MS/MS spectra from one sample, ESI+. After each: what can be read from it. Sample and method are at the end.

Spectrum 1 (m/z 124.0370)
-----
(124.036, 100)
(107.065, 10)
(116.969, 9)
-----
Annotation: Best ion formula, uncertain: C4H7NNaO2+. This scan alone may not settle the call. It comes off at 404 s.

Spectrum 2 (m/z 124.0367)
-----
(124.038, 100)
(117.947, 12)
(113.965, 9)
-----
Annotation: Best ion formula, uncertain: C4H7NNaO2+. This scan alone may not settle the call. It comes off at 405 s.

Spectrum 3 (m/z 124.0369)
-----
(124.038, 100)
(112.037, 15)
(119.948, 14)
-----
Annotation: Best ion formula, uncertain: C4H7NNaO2+. This scan alone may not settle the call. It comes off at 415 s.

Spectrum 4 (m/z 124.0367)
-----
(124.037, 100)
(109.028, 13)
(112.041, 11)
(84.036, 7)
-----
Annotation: Best ion formula, uncertain: C4H7NNaO2+. This scan alone may not settle the call. It comes off at 418 s.

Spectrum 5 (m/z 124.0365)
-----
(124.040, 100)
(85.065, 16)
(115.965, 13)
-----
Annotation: Best ion formula, uncertain: C4H7NNaO2+. This scan alone may not settle the call. It comes off at 424 s.

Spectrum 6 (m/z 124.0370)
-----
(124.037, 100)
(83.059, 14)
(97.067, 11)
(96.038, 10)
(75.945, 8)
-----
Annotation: Best ion formula, uncertain: C4H7NNaO2+. This scan alone may not settle the call. It comes off at 426 s.

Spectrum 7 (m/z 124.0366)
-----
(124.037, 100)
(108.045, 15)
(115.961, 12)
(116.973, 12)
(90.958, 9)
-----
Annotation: Best ion formula, uncertain: C4H7NNaO2+. This scan alone may not settle the call. It comes off at 427 s.

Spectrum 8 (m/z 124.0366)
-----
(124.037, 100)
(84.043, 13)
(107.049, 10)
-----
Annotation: Best ion formula, uncertain: C4H7NNaO2+. This scan alone may not settle the call. It comes off at 427 s.

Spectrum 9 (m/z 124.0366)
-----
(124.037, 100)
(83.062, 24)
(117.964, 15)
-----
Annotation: Best ion formula, uncertain: C4H7NNaO2+. This scan alone may not settle the call. It comes off at 428 s.

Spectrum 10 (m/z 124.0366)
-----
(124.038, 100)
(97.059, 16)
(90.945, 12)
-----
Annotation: Best ion formula, uncertain: C4H7NNaO2+. This scan alone may not settle the call. It comes off at 428 s.

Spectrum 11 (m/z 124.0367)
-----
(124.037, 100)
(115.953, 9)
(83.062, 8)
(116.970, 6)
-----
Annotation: Best ion formula, uncertain: C4H7NNaO2+. This scan alone may not settle the call. It comes off at 432 s.

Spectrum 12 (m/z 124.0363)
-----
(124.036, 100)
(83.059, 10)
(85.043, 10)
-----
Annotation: Best ion formula, uncertain: C4H7NNaO2+. This scan alone may not settle the call. It comes off at 433 s.

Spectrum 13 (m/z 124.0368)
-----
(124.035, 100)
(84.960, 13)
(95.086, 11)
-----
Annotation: Best ion formula, uncertain: C4H7NNaO2+. This scan alone may not settle the call. It comes off at 436 s.

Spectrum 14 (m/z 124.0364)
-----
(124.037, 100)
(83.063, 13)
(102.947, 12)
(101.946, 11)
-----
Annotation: Best ion formula, uncertain: C4H7NNaO2+. This scan alone may not settle the call. It comes off at 438 s.

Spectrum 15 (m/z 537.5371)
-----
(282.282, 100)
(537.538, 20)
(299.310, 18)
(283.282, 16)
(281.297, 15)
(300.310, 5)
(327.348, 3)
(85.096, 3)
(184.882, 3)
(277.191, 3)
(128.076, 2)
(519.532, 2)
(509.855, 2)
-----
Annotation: The ion is C34H69N2O2+. This scan alone may not settle the call. Much of the strong signal is not assigned to this ion. It comes off at 443 s.

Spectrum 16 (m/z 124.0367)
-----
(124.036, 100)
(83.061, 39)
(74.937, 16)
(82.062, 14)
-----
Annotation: Best ion formula, uncertain: C4H7NNaO2+. This scan alone may not settle the call. It comes off at 444 s.

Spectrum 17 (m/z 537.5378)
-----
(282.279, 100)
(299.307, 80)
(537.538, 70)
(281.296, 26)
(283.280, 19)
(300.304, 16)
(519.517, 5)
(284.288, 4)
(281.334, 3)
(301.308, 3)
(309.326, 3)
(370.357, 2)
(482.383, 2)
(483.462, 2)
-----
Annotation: [M+H]+ of C34H68N2O2; a weak lead is N-[2-(hexadecanoylamino)ethyl]hexadecanamide, CCCCCCCCCCCCCCCC(=O)NCCNC(=O)CCCCCCCCCCCCCCC or something close to it. Likely class: Fatty Acyls. It comes off at 444 s.
Chance of each structure for C34H68N2O2 [M+H]+: N-[2-(hexadecanoylamino)ethyl]hexadecanamide, CCCCCCCCCCCCCCCC(=O)NCCNC(=O)CCCCCCCCCCCCCCC, p=0.65; not listed, p=0.35
Assigned peaks: 537.538 C34H69N2O2+ precursor; 299.307 C18H39N2O+; 282.279 C18H36NO+; 281.296 C18H37N2+

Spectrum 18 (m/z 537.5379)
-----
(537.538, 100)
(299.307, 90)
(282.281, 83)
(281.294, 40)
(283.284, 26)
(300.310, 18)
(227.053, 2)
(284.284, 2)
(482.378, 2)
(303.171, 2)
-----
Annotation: [M+H]+ of C34H68N2O2; a weak lead is N-[2-(hexadecanoylamino)ethyl]hexadecanamide, CCCCCCCCCCCCCCCC(=O)NCCNC(=O)CCCCCCCCCCCCCCC or something close to it. Likely class: Fatty Acyls. This scan alone may not settle the call. It comes off at 445 s.
Chance of each structure for C34H68N2O2 [M+H]+: N-[2-(hexadecanoylamino)ethyl]hexadecanamide, CCCCCCCCCCCCCCCC(=O)NCCNC(=O)CCCCCCCCCCCCCCC, p=0.60; not listed, p=0.40
Assigned peaks: 537.538 C34H69N2O2+ precursor; 299.307 C18H39N2O+; 282.281 C18H36NO+; 281.294 C18H37N2+

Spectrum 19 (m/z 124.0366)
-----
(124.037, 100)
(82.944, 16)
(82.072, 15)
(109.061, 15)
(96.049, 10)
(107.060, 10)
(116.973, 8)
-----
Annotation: Best ion formula, uncertain: C4H7NNaO2+. This scan alone may not settle the call. It comes off at 447 s.

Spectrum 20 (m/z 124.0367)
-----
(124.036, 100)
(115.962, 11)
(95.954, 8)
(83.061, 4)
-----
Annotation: Best ion formula, uncertain: C4H7NNaO2+. This scan alone may not settle the call. It comes off at 455 s.

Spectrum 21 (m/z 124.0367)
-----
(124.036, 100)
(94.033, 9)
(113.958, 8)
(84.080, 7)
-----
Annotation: Best ion formula, uncertain: C4H7NNaO2+. This scan alone may not settle the call. It comes off at 459 s.

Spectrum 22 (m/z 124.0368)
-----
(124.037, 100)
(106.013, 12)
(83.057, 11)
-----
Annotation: Best ion formula, uncertain: C4H7NNaO2+. This scan alone may not settle the call. It comes off at 459 s.

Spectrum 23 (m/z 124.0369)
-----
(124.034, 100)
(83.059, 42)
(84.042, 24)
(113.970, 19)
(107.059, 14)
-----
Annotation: Best ion formula, uncertain: C4H7NNaO2+. This scan alone may not settle the call. It comes off at 460 s.

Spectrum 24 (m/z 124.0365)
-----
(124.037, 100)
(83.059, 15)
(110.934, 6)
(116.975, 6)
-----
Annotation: Best ion formula, uncertain: C4H7NNaO2+. This scan alone may not settle the call. It comes off at 460 s.

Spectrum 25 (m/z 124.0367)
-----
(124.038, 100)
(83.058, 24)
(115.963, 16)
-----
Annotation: Best ion formula, uncertain: C4H7NNaO2+. This scan alone may not settle the call. It comes off at 461 s.

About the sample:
This injection: a blank or control run
